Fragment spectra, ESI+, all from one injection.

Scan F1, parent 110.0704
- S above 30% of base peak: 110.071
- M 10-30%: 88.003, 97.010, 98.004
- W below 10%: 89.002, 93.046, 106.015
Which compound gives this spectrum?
Composition C5H8N3+; not identified further. This scan alone may not settle the call. Elutes at 14.6 min.

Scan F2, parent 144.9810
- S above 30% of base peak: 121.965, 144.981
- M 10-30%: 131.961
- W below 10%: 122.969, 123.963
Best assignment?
Reads as inorganic or metal-containing ion. Elutes at 14.6 min.

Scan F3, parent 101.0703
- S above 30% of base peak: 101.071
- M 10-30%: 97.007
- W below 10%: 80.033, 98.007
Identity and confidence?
Ion formula probably C4H9N2O+. Elutes at 14.6 min.

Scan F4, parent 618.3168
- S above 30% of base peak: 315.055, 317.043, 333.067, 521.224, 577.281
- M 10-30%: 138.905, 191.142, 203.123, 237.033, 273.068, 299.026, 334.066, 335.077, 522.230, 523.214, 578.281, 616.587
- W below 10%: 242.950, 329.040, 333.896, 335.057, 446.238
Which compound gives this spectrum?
Ranked ion formulas (unconfirmed): C29H48NO13+ (score 0.11, explains 85%). Elutes at 13.7 min.

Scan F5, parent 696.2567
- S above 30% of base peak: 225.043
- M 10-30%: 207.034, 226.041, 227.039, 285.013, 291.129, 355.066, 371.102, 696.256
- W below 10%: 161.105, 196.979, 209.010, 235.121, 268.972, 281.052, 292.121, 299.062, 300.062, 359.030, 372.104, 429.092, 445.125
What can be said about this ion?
Reads as siloxane background ion. Elutes at 13.6 min.

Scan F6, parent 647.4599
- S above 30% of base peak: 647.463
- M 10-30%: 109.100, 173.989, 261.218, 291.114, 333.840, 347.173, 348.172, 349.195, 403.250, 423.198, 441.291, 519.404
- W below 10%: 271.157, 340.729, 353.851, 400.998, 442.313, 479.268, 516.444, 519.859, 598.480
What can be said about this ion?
Ion formula probably C42H64O3P+. Elutes at 13.7 min.

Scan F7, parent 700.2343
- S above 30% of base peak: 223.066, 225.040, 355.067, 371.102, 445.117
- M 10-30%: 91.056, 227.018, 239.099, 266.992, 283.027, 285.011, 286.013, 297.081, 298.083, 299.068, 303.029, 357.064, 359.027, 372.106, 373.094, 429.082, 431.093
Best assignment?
Reads as siloxane background ion. This scan alone may not settle the call. Elutes at 13.9 min.

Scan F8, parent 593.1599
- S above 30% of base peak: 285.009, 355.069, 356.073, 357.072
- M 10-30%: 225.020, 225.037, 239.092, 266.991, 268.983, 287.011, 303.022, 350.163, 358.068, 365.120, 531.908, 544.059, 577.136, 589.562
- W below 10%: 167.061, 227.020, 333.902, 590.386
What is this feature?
Reads as siloxane background ion. This scan alone may not settle the call. Elutes at 14.3 min.

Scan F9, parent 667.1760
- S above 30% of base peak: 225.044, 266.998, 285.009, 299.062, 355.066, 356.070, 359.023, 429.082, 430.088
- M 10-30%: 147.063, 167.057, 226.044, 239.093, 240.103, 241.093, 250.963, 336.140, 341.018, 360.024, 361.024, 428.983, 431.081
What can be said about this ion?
Reads as siloxane background ion. Elutes at 13.6 min.

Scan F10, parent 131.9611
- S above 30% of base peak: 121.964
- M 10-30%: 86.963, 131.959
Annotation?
Reads as inorganic or metal-containing ion. This scan alone may not settle the call. Elutes at 13.9 min.

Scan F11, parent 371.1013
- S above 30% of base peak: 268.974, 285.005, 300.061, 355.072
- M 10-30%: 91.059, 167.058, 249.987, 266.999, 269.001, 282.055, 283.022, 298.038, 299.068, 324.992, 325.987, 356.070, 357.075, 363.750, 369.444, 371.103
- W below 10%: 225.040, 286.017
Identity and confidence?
Reads as siloxane background ion. This scan alone may not settle the call. Elutes at 13.8 min.

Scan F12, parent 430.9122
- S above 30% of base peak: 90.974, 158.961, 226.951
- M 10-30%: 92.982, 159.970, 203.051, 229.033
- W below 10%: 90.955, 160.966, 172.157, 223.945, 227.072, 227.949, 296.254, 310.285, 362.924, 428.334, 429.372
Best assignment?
Reads as inorganic or metal-containing ion. Elutes at 14.6 min.

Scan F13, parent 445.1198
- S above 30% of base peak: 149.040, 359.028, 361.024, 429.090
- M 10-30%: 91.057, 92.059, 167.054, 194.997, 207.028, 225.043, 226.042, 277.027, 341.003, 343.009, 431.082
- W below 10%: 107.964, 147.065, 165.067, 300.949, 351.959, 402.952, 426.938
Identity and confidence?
Reads as siloxane background ion. This scan alone may not settle the call. Elutes at 13.8 min.

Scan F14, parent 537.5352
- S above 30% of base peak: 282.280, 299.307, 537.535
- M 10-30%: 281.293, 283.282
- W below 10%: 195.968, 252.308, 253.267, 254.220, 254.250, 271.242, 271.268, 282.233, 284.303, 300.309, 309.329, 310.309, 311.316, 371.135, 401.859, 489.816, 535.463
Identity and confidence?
[M+H]+ of C34H68N2O2; a weak lead is N-[2-(hexadecanoylamino)ethyl]hexadecanamide, CCCCCCCCCCCCCCCC(=O)NCCNC(=O)CCCCCCCCCCCCCCC or something close to it. Elutes at 14.3 min.
Structure candidates for C34H68N2O2 [M+H]+, most likely first: 66% N-[2-(hexadecanoylamino)ethyl]hexadecanamide, CCCCCCCCCCCCCCCC(=O)NCCNC(=O)CCCCCCCCCCCCCCC | 34% other

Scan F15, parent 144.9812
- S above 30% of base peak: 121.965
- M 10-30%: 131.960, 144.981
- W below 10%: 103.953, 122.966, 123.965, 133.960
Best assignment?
Reads as inorganic or metal-containing ion. Elutes at 14.0 min.

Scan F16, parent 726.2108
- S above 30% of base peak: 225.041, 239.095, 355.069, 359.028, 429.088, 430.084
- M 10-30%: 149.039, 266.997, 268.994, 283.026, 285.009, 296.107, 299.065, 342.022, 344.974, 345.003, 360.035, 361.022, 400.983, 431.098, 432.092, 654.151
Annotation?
Reads as siloxane background ion. Elutes at 13.6 min.

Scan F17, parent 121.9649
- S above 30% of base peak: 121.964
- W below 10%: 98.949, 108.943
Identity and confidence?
Reads as inorganic or metal-containing ion. This scan alone may not settle the call. Elutes at 14.4 min.

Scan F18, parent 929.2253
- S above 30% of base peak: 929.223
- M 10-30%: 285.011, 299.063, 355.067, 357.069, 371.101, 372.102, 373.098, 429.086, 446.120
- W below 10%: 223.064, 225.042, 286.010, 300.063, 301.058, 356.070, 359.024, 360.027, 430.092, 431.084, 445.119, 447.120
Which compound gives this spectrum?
Reads as siloxane background ion. This scan alone may not settle the call. Elutes at 14.1 min.

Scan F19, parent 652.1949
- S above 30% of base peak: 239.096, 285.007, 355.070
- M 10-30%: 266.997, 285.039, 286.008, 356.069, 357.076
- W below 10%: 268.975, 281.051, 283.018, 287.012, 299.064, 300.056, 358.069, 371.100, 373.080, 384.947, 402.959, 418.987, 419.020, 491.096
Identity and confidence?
Reads as siloxane background ion. This scan alone may not settle the call. Elutes at 14.3 min.

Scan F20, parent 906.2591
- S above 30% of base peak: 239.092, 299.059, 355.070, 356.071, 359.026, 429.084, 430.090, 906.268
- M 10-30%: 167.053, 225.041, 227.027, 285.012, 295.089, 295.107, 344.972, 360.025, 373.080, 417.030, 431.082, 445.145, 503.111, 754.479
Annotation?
Reads as siloxane background ion. This scan alone may not settle the call. Elutes at 14.0 min.

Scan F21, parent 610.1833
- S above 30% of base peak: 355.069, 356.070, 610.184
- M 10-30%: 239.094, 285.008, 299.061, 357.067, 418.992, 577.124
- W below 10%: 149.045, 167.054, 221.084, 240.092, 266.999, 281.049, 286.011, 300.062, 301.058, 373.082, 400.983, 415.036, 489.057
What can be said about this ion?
Reads as siloxane background ion. Elutes at 14.3 min.

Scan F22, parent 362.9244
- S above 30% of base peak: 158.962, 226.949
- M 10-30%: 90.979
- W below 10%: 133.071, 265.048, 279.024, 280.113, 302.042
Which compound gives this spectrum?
Reads as inorganic or metal-containing ion. Elutes at 14.6 min.

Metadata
Organism: Citrus sinensis
Acquired on: maXis 4G
Run details: material: leaf; strain: Valencia orange; extract: ethanol
Project: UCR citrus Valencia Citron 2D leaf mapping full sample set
